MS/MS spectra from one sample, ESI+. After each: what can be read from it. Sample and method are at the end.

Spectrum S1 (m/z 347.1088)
103.054 17 C8H7+
107.049 17 C7H7O+
131.051 100 C9H7O+
132.054 14
135.042 19 C8H7O2+
149.057 5
163.039 17 C9H7O3+
Annotation?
Tentative composition C18H19O7+. This scan alone may not settle the call. Confidence 0.80. It comes off at 388 s.

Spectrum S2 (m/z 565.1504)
379.086 43 C14H19O12+
397.088 37 C21H17O8+
409.093 81 C15H21O13+
410.101 26
427.103 100
445.112 46 C22H21O10+
457.098 26 C19H21O13+
481.113 41 C25H21O10+
493.115 29 C26H21O10+
499.130 52
511.129 59
529.137 58 C26H25O12+
547.139 50 C26H27O13+
565.151 24 precursor
Which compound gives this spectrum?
Ion C26H29O14+, likely [M+H]+ of C26H28O14; structure open. Class: Flavonoids. This scan alone may not settle the call. Confidence 0.93. It comes off at 302 s.

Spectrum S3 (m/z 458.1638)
85.028 100 C4H5O2+
91.039 17 C3H7O3+
97.028 12 C5H5O2+
99.046 7
109.026 7
127.041 32
134.063 12
145.050 95 C6H9O4+
146.058 9 C9H8NO+
158.061 17 C10H8NO+
163.062 47
278.103 6 C14H16NO5+
296.112 60 C14H18NO6+
297.120 11 C11H21O9+
What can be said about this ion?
[M+H]+ of C20H27NO11; probably amygdalin, N#CC(OC1OC(COC2OC(CO)C(O)C(O)C2O)C(O)C(O)C1O)c1ccccc1 or a near isomer. This scan alone may not settle the call. Confidence 0.87. It comes off at 243 s.
Chance of each structure for C20H27NO11 [M+H]+: 17% amygdalin, N#CC(OC1OC(COC2OC(CO)C(O)C(O)C2O)C(O)C(O)C1O)c1ccccc1; 83% none of these

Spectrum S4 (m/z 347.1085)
79.055 5 C6H7+
103.056 19 C8H7+
107.051 11
131.050 100 C9H7O+
132.053 14
135.044 13 C8H7O2+
163.040 16 C9H7O3+
Annotation?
Tentative composition C18H19O7+. This scan alone may not settle the call. Confidence 0.80. It comes off at 389 s.

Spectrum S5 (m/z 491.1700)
81.036 9
85.033 10
93.070 12 C7H9+
94.076 6
99.047 7
121.069 9
127.037 9 C6H7O3+
127.084 4
145.055 10
149.060 100 C9H9O2+
150.067 5
167.070 62 C9H11O3+
168.074 9
311.113 5 C15H19O7+
What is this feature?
Composition C21H31O13+; not identified further. This scan alone may not settle the call. Confidence 0.93. It comes off at 493 s.

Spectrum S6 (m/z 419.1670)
107.048 10 C7H7O+
167.070 59 C9H11O3+
173.060 59 C11H9O2+
187.074 10 C12H11O2+
190.066 11
203.073 12
205.085 100 C12H13O3+
206.095 13
217.086 48 C13H13O3+
235.096 18 C13H15O4+
247.097 16 C14H15O4+
315.085 10 C17H15O6+
330.111 46
331.114 15
Which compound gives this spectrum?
Likely syringaresinol, COc1cc(C2OCC3C(c4cc(OC)c(O)c(OC)c4)OCC23)cc(OC)c1O (C22H26O8, [M+H]+). Class: Furanoid lignans. Confidence 0.77. It comes off at 387 s.
Chance of each structure for C22H26O8 [M+H]+: 77% syringaresinol, COc1cc(C2OCC3C(c4cc(OC)c(O)c(OC)c4)OCC23)cc(OC)c1O; 23% none of these

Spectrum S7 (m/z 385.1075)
73.027 4 C3H5O2+
85.029 8 C4H5O2+
97.025 5
105.019 7 C3H5O4+
109.029 6 C6H5O2+
127.040 12 C6H7O3+
137.061 100 C8H9O2+
138.068 10
159.030 9 C6H7O5+
Which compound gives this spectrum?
Ion C17H21O10+, likely [M+H]+ of C17H20O10; structure open. Class: Organooxygen compounds. Confidence 0.74. It comes off at 268 s.

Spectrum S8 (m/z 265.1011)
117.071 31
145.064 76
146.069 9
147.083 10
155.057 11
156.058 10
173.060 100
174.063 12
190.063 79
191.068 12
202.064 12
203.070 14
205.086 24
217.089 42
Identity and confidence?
Likely calcium adduct ion: CaC12H19NO3+. Confidence 0.54. It comes off at 386 s.

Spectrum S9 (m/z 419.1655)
167.071 63 C9H11O3+
173.060 47 C11H9O2+
190.061 17
203.071 15 C12H11O3+
205.087 100 C12H13O3+
206.092 15
217.085 49 C13H13O3+
235.096 22 C13H15O4+
247.096 18 C14H15O4+
265.105 10 C14H17O5+
315.086 19 C17H15O6+
330.108 52
331.112 18
351.125 11 C21H19O5+
Annotation?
Likely syringaresinol, COc1cc(C2OCC3C(c4cc(OC)c(O)c(OC)c4)OCC23)cc(OC)c1O (C22H26O8, [M+H]+). Class: Furanoid lignans. This scan alone may not settle the call. Confidence 0.75. It comes off at 388 s.
Chance of each structure for C22H26O8 [M+H]+: 75% syringaresinol, COc1cc(C2OCC3C(c4cc(OC)c(O)c(OC)c4)OCC23)cc(OC)c1O; 25% none of these

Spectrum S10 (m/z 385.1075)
81.033 5 C5H5O+
85.028 11 C4H5O2+
97.028 9 C5H5O2+
99.044 5 C5H7O2+
105.021 6
127.038 20 C6H7O3+
137.060 100 C8H9O2+
138.061 17
145.052 4
159.032 5
What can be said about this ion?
Ion C17H21O10+, likely [M+H]+ of C17H20O10; structure open. Class: Organooxygen compounds. Confidence 0.74. It comes off at 270 s.

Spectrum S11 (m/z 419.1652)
167.073 52
173.062 56
187.077 14 C12H11O2+
190.070 15
205.085 100 C12H13O3+
206.091 17
217.086 57 C13H13O3+
235.095 19 C13H15O4+
247.098 10 C14H15O4+
265.115 9
315.077 15
330.109 44
331.114 14
383.158 9
Annotation?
Likely syringaresinol, COc1cc(C2OCC3C(c4cc(OC)c(O)c(OC)c4)OCC23)cc(OC)c1O (C22H26O8, [M+H]+). Class: Furanoid lignans. This scan alone may not settle the call. Confidence 0.73. It comes off at 384 s.
Chance of each structure for C22H26O8 [M+H]+: 73% syringaresinol, COc1cc(C2OCC3C(c4cc(OC)c(O)c(OC)c4)OCC23)cc(OC)c1O; 27% none of these

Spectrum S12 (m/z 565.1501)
379.079 25
391.083 25 C15H19O12+
409.091 78
410.101 23
427.102 100 C22H19O9+
445.115 36 C22H21O10+
457.110 32 C23H21O10+
469.106 24
481.116 32 C25H21O10+
493.129 23 C23H25O12+
499.121 40 C25H23O11+
511.123 79 C26H23O11+
529.134 49 C26H25O12+
547.140 41 C26H27O13+
What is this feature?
Ion C26H29O14+, likely [M+H]+ of C26H28O14; structure open. Class: Flavonoids. This scan alone may not settle the call. Confidence 0.93. It comes off at 302 s.

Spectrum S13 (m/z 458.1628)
69.034 8 C4H5O+
85.028 93 C4H5O2+
86.033 7
91.040 9 C3H7O3+
97.030 11 C5H5O2+
109.027 8 C6H5O2+
127.040 31 C6H7O3+
145.051 100 C6H9O4+
146.053 10
158.061 14 C10H8NO+
163.060 49 C6H11O5+
278.105 7 C14H16NO5+
296.115 84 C14H18NO6+
297.115 16
Best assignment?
[M+H]+ of C20H27NO11; probably amygdalin, N#CC(OC1OC(COC2OC(CO)C(O)C(O)C2O)C(O)C(O)C1O)c1ccccc1 or a near isomer. This scan alone may not settle the call. Confidence 0.82. It comes off at 246 s.
Chance of each structure for C20H27NO11 [M+H]+: 17% amygdalin, N#CC(OC1OC(COC2OC(CO)C(O)C(O)C2O)C(O)C(O)C1O)c1ccccc1; 83% none of these

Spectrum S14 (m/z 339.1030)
85.029 7 C4H5O2+
97.029 5 C5H5O2+
107.089 5
117.031 12
131.063 4
145.031 27
159.117 6 C12H15+
177.056 100 C10H9O3+
178.057 15
Annotation?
Tentative composition C16H19O8+. This scan alone may not settle the call. Confidence 0.79. It comes off at 462 s.
Chance of each structure for C16H20O9 [M+H-H2O]+: 14% HY-N2723, COc1cc(C=CC(=O)OCC2OC(O)C(O)C(O)C2O)ccc1O; 10% Feruloyl Hexoside, COc1cc(C=CC(=O)OC2OC(CO)C(O)C(O)C2O)ccc1O; 76% none of these

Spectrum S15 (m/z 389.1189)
121.065 7 C8H9O+
145.032 8
149.059 13 C9H9O2+
177.054 100 C10H9O3+
178.057 14
195.064 8 C10H11O4+
What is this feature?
Tentative composition C20H21O8+. Confidence 0.74. It comes off at 449 s.

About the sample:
Acquired on: micrOTOF-Q II
Preparation in this study: Leaf material extracted (weight normalised), 50% acetonitrile extract, LC-MS/MS on micrOTOF-Q II, used for feature-based molecular networking.
Run details: run type: pooled QC
Data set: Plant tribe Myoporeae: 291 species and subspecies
